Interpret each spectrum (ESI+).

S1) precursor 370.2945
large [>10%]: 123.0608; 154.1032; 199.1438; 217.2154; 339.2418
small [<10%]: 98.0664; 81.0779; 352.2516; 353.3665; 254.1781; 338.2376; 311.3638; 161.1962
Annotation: Ion formula probably C21H40NO4+. This scan alone may not settle the call. Some main peaks are unassigned, so the spectrum may be mixed. Observed at 2.9 min.

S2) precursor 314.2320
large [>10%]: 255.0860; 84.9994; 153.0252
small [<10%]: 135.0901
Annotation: Ion formula probably C17H32NO4+. This scan alone may not settle the call. Some main peaks are unassigned, so the spectrum may be mixed. Observed at 3.1 min.

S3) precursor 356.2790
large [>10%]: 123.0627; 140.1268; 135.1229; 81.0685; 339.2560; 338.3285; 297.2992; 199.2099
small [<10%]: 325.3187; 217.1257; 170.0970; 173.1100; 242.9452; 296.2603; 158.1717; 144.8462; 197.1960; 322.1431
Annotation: Ion formula probably C20H38NO4+. This scan alone may not settle the call. Some main peaks are unassigned, so the spectrum may be mixed. Observed at 3.1 min.

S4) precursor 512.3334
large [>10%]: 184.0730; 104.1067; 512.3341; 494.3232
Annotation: Tentatively the lipid LPC 16:0;O (C24H50NO8P, [M+H]+). Observed at 3.7 min.
Peaks:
104.1067 C5H14NO+
184.0730 C5H15NO4P+
494.3232 C24H49NO7P+ (H2O lost)
512.3341 C24H51NO8P+ (precursor)

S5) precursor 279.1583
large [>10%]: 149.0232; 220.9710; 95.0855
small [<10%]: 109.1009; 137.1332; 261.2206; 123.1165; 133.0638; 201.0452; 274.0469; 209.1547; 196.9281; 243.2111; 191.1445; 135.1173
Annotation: Ion C16H23O4+, likely [M+H]+ of C16H22O4; structure open. Likely class: Benzene and substituted derivatives. Observed at 3.4 min.
Candidates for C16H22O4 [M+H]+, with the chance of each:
Dibutyl phthalate, CCCCOC(=O)c1ccccc1C(=O)OCCCC: 0.30
Diisobutyl phthalate, CC(C)COC(=O)c1ccccc1C(=O)OCC(C)C: 0.11
MEHP, CCCCC(CC)COC(=O)c1ccccc1C(=O)O: 0.08
Octyl hydrogen phthalate, CCCCCCCCOC(=O)c1ccccc1C(=O)O: 0.05
not listed: 0.46
Peaks:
95.0855 C7H11+ (C9H12O4 lost)
109.1009 C8H13+ (C8H10O4 lost)
123.1165 C9H15+ (C7H8O4 lost)
133.0638 C9H9O+ (C7H14O3 lost)
137.1332 C10H17+ (C6H6O4 lost)
149.0232 C8H5O3+ (C8H18O lost)

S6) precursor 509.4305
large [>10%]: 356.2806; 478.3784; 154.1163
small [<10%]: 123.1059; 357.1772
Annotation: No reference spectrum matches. Tentative formulas, best first: C30H57N2O4+ 0.13. Observed at 2.9 min.

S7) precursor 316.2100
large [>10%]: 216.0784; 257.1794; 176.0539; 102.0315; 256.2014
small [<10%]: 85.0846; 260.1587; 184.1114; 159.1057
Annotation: Ion formula probably C16H30NO5+. This scan alone may not settle the call. Some main peaks are unassigned, so the spectrum may be mixed. Observed at 3.1 min.

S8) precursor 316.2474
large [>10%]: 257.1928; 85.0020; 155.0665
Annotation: Ion formula C17H34NO4+; adduct and structure open. This scan alone may not settle the call. Some main peaks are unassigned, so the spectrum may be mixed. Observed at 3.5 min.

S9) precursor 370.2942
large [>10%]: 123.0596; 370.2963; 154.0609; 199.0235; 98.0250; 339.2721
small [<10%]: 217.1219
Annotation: Ion formula probably C21H40NO4+. This scan alone may not settle the call. Some main peaks are unassigned, so the spectrum may be mixed. Observed at 3.9 min.

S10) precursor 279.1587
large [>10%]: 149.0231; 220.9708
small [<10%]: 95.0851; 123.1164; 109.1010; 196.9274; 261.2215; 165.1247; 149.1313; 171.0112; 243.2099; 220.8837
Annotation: Ion C16H23O4+, likely [M+H]+ of C16H22O4; structure open. Likely class: Benzene and substituted derivatives. Observed at 3.2 min.
Candidates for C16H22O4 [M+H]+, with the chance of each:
Dibutyl phthalate, CCCCOC(=O)c1ccccc1C(=O)OCCCC: 0.30
Diisobutyl phthalate, CC(C)COC(=O)c1ccccc1C(=O)OCC(C)C: 0.11
MEHP, CCCCC(CC)COC(=O)c1ccccc1C(=O)O: 0.08
Octyl hydrogen phthalate, CCCCCCCCOC(=O)c1ccccc1C(=O)O: 0.05
not listed: 0.46
Peaks:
95.0851 C7H11+ (C9H12O4 lost)
109.1010 C8H13+ (C8H10O4 lost)
123.1164 C9H15+ (C7H8O4 lost)
149.0231 C8H5O3+ (C8H18O lost)

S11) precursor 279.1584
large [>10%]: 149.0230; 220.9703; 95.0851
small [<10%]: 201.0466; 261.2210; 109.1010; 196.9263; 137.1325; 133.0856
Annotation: Ion C16H23O4+, likely [M+H]+ of C16H22O4; structure open. Likely class: Benzene and substituted derivatives. Observed at 3.6 min.
Candidates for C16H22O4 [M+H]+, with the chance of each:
Dibutyl phthalate, CCCCOC(=O)c1ccccc1C(=O)OCCCC: 0.30
Diisobutyl phthalate, CC(C)COC(=O)c1ccccc1C(=O)OCC(C)C: 0.11
MEHP, CCCCC(CC)COC(=O)c1ccccc1C(=O)O: 0.08
Octyl hydrogen phthalate, CCCCCCCCOC(=O)c1ccccc1C(=O)O: 0.05
not listed: 0.46
Peaks:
95.0851 C7H11+ (C9H12O4 lost)
109.1010 C8H13+ (C8H10O4 lost)
149.0230 C8H5O3+ (C8H18O lost)

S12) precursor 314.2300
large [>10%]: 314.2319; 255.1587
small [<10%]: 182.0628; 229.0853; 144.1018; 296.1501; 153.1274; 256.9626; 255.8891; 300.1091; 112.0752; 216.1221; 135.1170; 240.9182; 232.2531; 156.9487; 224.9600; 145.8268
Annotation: Ion formula probably C17H32NO4+. Observed at 3.3 min.
Peaks:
112.0752 C6H10NO+
135.1170 C10H15+ (C7H17NO4 lost)
144.1018 C7H14NO2+ (C10H18O2 lost)
153.1274 C10H17O+ (C7H15NO3 lost)
216.1221 C10H18NO4+ (C7H14 lost)
255.1587 C14H23O4+ (C3H9N lost)
314.2319 C17H32NO4+ (precursor)

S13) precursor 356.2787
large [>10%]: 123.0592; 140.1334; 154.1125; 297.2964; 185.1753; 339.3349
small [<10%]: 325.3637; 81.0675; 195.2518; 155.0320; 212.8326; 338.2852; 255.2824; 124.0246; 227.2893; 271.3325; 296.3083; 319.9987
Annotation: Ion formula probably C20H38NO4+. This scan alone may not settle the call. Some main peaks are unassigned, so the spectrum may be mixed. Observed at 3.9 min.

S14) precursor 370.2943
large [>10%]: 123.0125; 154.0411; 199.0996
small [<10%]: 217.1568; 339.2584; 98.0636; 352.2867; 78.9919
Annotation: Ion formula probably C21H40NO4+. This scan alone may not settle the call. Observed at 3.6 min.

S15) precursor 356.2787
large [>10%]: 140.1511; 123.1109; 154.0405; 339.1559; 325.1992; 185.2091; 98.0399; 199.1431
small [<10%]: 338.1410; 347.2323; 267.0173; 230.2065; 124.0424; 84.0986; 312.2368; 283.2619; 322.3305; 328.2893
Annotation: Ion formula probably C20H38NO4+. This scan alone may not settle the call. Some main peaks are unassigned, so the spectrum may be mixed. Observed at 3.5 min.

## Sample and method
Source: Homo sapiens
MS platform: LTQ Velos ETD
Study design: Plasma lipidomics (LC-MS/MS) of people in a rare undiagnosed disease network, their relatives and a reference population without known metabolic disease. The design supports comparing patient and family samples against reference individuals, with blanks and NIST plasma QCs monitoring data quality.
Material: blood plasma
Method: LC-MS/MS lipidomics positive mode
Clinical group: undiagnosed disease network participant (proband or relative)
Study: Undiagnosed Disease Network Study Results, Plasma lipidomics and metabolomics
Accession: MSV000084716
